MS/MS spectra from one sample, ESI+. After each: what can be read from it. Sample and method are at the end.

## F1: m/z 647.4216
86.0964 3;
87.0440 18 "C4H7O2+";
89.0597 100 "C4H9O2+";
101.0598 8 "C5H9O2+";
103.0754 7 "C5H11O2+";
120.0809 4;
129.0913 2;
129.1025 5;
131.0704 3;
133.0861 51 "C6H13O3+";
147.1019 9 "C7H15O3+";
159.0922 4;
177.1127 8 "C8H17O4+";
191.1284 3
Call: Tentative composition C30H63O14+. Class: Organooxygen compounds. Observed at 350 s.

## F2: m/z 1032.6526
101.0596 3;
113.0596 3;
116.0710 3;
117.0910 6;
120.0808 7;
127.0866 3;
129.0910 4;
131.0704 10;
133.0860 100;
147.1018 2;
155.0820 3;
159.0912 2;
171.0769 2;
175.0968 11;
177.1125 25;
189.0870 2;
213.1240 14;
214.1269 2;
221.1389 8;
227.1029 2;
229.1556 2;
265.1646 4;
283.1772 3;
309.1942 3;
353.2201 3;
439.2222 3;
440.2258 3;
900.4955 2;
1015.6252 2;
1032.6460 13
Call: By mass alone: 133.0860 C6H13O3+, 131.0704 C6H11O3+, 120.0808 C8H10N+, 117.0910 C6H13O2+. Often a marker: 133.0860 (polyethylene glycol unit); isomers are possible. No formula scored well. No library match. Observed at 350 s.

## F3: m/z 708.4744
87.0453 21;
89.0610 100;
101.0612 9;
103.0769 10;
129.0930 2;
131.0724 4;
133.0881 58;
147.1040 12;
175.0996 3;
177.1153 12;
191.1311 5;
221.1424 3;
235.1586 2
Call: Tentative composition C32H70NO15+. Another ion of the same compound would help confirm this. Observed at 350 s.

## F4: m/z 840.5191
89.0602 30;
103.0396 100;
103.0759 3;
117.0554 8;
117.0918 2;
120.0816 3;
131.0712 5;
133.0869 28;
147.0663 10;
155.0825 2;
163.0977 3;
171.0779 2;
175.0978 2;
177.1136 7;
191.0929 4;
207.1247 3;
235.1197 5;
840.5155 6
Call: By mass alone: 103.0396 C4H7O3+, 89.0602 C4H9O2+. Often a marker: 89.0602 (polyethylene glycol unit); isomers are possible. No formula scored well. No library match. Observed at 352 s.

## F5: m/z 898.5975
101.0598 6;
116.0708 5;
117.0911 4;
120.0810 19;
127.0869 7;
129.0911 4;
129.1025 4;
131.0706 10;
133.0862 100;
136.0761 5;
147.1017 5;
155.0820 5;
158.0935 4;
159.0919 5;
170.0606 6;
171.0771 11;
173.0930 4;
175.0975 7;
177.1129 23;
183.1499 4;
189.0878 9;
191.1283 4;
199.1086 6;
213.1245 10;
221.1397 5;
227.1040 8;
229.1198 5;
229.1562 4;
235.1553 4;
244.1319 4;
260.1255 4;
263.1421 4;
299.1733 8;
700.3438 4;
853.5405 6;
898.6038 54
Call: By mass alone: 133.0862 C6H13O3+, 131.0706 C6H11O3+, 120.0810 C8H10N+, 101.0598 C5H9O2+. Often a marker: 133.0862 (polyethylene glycol unit), 120.0810 (phenylalanine immonium); isomers are possible. No formula scored well. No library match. Observed at 352 s.

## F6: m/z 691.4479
86.0600 3;
86.0963 6;
87.0440 21 "C4H7O2+";
89.0596 100 "C4H9O2+";
101.0597 9 "C5H9O2+";
103.0753 7 "C5H11O2+";
120.0809 3;
129.0910 2;
131.0704 3;
133.0860 54 "C6H13O3+";
147.1017 9 "C7H15O3+";
175.0969 2;
177.1126 7 "C8H17O4+";
187.1080 2;
191.1282 3
Call: Tentative composition C32H67O15+. Observed at 353 s.

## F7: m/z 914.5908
101.0595 6 "C5H9O2+";
103.0753 4;
117.0910 4;
120.0808 4;
127.0753 3;
129.0909 5 "C7H13O2+";
131.0702 7 "C6H11O3+";
133.0859 100 "C6H13O3+";
134.0893 17;
147.1014 7 "C7H15O3+";
171.0767 3;
175.0966 5 "C8H15O4+";
177.1123 23 "C8H17O4+";
178.1156 4;
191.1278 3;
219.1231 2;
221.1389 4 "C10H21O5+";
235.1546 3;
309.1916 2;
337.1875 2;
422.2057 2;
898.5728 2
Call: C41H88NO20+; most likely C41H84O20 as [M+NH4]+. No structure assigned. Class: Organooxygen compounds. Observed at 354 s.
Possible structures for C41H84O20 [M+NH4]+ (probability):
- CCCOCCOCCOCCOCCOCCOCCOCCOCCOCCOCCOCCOCCOCCOCCOCCOCCOCCOCCOCCO: 0.22
- none of these: 0.78

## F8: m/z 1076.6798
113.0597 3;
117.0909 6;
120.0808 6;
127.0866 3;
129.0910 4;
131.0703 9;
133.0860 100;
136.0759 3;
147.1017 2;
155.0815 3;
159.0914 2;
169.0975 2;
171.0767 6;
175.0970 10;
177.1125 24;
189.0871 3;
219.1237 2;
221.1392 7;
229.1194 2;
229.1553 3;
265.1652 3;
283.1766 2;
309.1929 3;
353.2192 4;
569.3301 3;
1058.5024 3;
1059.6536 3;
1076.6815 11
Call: By mass alone: 171.0767 C7H11N2O3+, 133.0860 C6H13O3+, 131.0703 C6H11O3+, 120.0808 C8H10N+, 117.0909 C6H13O2+. Often a marker: 133.0860 (polyethylene glycol unit); isomers are possible. No formula scored well. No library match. Observed at 354 s.

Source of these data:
Sample origin: Burkholderia
Mass spectrometer: Orbitrap ID-X
Study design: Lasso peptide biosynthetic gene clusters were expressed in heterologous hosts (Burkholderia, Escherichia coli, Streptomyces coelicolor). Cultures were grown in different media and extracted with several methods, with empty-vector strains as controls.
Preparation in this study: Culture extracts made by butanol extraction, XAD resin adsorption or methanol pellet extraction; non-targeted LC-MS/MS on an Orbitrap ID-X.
Medium: 2S4G
Method: Orbitrap ID-X LC-MS/MS
Extract: XAD resin
Study: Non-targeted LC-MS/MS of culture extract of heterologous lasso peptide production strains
